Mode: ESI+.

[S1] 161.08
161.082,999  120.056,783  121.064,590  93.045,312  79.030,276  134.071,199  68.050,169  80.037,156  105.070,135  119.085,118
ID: Small ions: 93.045 C5H5N2+, 79.030 C4H3N2+, 68.050 C4H6N+. Elutes at 554 s.

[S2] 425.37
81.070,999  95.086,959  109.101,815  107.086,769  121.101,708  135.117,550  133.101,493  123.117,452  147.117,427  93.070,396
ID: Small ions: 109.101 C8H13+, 107.086 C8H11+, 95.086 C7H11+, 93.070 C7H9+, 81.070 C6H9+. Elutes at 554 s.

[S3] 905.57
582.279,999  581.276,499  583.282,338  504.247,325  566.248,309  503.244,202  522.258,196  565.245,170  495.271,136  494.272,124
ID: Likely formula C55H74N4O7 ([M+H]+, ion C55H75N4O7+). The selected precursor is its M+2 isotope peak. Elutes at 554 s.

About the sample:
Species: Euphorbiaceae
Instrument: Q-Exactive Plus
Preparation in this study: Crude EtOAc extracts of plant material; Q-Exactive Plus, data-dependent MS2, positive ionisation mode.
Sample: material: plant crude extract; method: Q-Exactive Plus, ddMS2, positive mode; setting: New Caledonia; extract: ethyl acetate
Data set: New Caledonian Euphorbiaceae part1
